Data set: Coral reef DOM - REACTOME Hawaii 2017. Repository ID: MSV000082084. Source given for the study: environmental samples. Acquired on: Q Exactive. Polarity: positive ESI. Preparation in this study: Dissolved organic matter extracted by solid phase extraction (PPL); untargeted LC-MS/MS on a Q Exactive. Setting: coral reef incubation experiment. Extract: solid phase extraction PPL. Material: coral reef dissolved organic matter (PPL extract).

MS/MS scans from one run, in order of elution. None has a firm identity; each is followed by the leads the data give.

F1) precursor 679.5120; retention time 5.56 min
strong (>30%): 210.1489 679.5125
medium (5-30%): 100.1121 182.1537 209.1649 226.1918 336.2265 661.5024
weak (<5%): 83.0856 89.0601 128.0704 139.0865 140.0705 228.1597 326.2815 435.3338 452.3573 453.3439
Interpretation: Low-mass fragments fit 139.0865 C7H11N2O+, 100.1121 C6H14N+, 83.0856 C6H11+. No confident formula. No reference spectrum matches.

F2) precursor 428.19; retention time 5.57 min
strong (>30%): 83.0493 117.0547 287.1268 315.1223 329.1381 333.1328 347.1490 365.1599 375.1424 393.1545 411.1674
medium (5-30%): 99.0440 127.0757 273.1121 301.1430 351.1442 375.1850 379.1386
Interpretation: Low-mass fragments fit 127.0757 C7H11O2+, 117.0547 C5H9O3+, 99.0440 C5H7O2+, 83.0493 C5H7O+. No confident formula. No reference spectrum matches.

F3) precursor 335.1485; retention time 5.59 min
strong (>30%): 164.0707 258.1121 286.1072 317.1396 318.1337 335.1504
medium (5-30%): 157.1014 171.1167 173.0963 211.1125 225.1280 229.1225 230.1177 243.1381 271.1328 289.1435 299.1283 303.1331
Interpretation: Low-mass fragments fit 171.1167 C13H15+, 157.1014 C12H13+. No confident formula. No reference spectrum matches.

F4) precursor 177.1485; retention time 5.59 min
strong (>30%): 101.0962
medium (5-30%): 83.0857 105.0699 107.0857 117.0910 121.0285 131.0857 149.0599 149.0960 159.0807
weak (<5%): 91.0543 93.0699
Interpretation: Low-mass fragments fit 117.0910 C6H13O2+, 101.0962 C6H13O+. No confident formula. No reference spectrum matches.

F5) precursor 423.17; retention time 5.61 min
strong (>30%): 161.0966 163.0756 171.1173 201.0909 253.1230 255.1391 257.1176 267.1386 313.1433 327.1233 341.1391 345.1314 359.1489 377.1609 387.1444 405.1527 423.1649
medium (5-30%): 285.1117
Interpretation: Likely metal adduct ion. (p = 0.59)

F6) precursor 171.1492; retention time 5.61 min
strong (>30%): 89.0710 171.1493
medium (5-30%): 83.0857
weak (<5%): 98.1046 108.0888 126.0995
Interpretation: Low-mass fragments fit 89.0710 C3H9N2O+, 83.0857 C6H11+. No confident formula. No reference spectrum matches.

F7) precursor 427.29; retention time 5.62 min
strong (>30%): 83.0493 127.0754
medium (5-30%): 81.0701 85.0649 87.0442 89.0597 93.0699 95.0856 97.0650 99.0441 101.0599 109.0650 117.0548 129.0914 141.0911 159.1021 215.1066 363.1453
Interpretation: Low-mass fragments fit 159.1021 C8H15O3+, 141.0911 C8H13O2+, 129.0914 C7H13O2+, 127.0754 C7H11O2+, 117.0548 C5H9O3+, 109.0650 C7H9O+, 101.0599 C5H9O2+, 99.0441 C5H7O2+, 97.0650 C6H9O+, 95.0856 C7H11+, 93.0699 C7H9+, 89.0597 C4H9O2+, 87.0442 C4H7O2+, 85.0649 C5H9O+, 83.0493 C5H7O+, 81.0701 C6H9+. No confident formula. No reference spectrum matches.

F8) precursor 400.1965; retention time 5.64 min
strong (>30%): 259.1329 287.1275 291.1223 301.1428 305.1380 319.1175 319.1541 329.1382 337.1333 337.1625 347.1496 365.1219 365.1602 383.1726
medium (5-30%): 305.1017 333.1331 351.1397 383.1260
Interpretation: No confident formula. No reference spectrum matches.

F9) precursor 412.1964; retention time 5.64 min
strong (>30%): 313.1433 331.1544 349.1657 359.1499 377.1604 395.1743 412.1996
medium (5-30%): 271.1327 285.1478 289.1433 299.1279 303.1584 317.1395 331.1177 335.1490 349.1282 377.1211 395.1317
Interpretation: No confident formula. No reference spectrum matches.

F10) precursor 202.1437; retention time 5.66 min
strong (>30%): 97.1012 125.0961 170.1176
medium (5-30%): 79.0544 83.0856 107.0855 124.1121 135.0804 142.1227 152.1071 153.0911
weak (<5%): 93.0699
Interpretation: Low-mass fragments fit 170.1176 C9H16NO2+, 142.1227 C8H16NO+, 125.0961 C8H13O+, 124.1121 C8H14N+, 97.1012 C7H13+, 83.0856 C6H11+. No confident formula. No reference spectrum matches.

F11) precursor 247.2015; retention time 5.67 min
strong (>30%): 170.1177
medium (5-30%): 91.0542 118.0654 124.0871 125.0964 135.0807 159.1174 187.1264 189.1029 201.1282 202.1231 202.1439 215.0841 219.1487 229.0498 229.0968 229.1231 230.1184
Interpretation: No confident formula. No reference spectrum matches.

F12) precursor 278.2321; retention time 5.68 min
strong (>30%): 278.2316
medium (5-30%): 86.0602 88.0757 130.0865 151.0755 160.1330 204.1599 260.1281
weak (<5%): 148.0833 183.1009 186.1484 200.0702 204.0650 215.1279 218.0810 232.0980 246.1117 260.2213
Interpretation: Low-mass fragments fit 88.0757 C4H10NO+. No confident formula. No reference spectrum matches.

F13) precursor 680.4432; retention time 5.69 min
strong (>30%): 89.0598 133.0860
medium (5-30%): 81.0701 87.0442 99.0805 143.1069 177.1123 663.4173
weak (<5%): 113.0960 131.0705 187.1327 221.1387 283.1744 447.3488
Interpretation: Low-mass fragments fit 143.1069 C8H15O2+, 133.0860 C6H13O3+, 99.0805 C6H11O+, 89.0598 C4H9O2+, 87.0442 C4H7O2+, 81.0701 C6H9+. No confident formula. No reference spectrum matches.

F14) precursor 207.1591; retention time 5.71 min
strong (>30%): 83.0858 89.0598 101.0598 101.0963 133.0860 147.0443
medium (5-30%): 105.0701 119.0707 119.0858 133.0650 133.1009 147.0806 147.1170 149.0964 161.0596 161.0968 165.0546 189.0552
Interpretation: Low-mass fragments fit 133.0860 C6H13O3+, 119.0707 C5H11O3+, 101.0963 C6H13O+, 89.0598 C4H9O2+. No confident formula. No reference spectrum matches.

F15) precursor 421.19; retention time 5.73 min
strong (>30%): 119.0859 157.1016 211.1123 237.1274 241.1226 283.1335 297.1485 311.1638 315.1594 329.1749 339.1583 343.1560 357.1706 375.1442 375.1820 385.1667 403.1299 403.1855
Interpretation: Probably not a sample metabolite as such: calcium adduct ion, CaC18H36NO5Cl+. (p = 0.56)

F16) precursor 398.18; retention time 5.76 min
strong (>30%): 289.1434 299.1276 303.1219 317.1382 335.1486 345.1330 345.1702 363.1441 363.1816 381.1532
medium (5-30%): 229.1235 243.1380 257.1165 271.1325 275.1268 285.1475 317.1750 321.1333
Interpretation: No confident formula. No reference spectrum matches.

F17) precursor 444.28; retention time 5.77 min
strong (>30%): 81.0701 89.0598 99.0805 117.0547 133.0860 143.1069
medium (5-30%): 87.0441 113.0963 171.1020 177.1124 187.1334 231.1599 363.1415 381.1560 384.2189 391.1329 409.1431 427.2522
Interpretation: Low-mass fragments fit 171.1020 C9H15O3+, 143.1069 C8H15O2+, 133.0860 C6H13O3+, 117.0547 C5H9O3+, 113.0963 C7H13O+, 99.0805 C6H11O+, 89.0598 C4H9O2+, 87.0441 C4H7O2+, 81.0701 C6H9+. No confident formula. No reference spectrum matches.

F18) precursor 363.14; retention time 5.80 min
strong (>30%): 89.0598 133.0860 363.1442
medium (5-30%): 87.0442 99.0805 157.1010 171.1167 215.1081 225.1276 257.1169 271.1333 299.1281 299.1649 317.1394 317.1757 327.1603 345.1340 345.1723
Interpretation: Low-mass fragments fit 171.1167 C13H15+, 157.1010 C12H13+, 133.0860 C6H13O3+, 99.0805 C6H11O+, 89.0598 C4H9O2+, 87.0442 C4H7O2+. No confident formula. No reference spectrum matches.

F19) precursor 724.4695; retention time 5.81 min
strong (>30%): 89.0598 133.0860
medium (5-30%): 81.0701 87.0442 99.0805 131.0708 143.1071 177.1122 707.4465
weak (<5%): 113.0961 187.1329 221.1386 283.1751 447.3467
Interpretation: Low-mass fragments fit 143.1071 C8H15O2+, 133.0860 C6H13O3+, 131.0708 C6H11O3+, 99.0805 C6H11O+, 89.0598 C4H9O2+, 87.0442 C4H7O2+, 81.0701 C6H9+. No confident formula. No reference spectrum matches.

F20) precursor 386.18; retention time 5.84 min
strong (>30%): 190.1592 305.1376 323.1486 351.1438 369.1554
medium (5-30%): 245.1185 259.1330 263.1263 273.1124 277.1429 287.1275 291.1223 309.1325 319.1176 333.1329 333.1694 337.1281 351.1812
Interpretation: No confident formula. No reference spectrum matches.

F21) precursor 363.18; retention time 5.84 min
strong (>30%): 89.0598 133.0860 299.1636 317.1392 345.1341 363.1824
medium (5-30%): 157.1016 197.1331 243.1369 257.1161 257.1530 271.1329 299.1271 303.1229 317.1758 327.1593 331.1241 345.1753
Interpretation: Low-mass fragments fit 157.1016 C12H13+, 133.0860 C6H13O3+, 89.0598 C4H9O2+. No confident formula. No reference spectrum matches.

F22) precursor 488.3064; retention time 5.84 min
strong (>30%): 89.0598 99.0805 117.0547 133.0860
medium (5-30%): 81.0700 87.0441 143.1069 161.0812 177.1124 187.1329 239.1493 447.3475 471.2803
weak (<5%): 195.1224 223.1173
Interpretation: Low-mass fragments fit 143.1069 C8H15O2+, 133.0860 C6H13O3+, 117.0547 C5H9O3+, 99.0805 C6H11O+, 89.0598 C4H9O2+, 87.0441 C4H7O2+, 81.0700 C6H9+. No confident formula. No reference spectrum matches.

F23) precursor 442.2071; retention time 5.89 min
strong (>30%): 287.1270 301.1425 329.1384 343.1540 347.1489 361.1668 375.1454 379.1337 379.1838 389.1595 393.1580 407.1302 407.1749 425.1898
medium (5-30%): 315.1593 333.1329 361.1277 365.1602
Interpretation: Likely metal adduct ion. (p = 0.60)

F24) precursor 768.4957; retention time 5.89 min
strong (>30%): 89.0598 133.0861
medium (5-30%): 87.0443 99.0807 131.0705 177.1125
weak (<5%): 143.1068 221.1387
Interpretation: Low-mass fragments fit 133.0861 C6H13O3+, 131.0705 C6H11O3+, 99.0807 C6H11O+, 89.0598 C4H9O2+, 87.0443 C4H7O2+. No confident formula. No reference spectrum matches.

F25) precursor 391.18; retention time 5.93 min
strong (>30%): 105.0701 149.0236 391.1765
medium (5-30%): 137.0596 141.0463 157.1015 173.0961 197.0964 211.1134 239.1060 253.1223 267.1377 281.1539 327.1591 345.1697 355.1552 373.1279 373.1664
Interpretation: Low-mass fragments fit 157.1015 C12H13+, 105.0701 C8H9+. No confident formula. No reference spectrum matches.
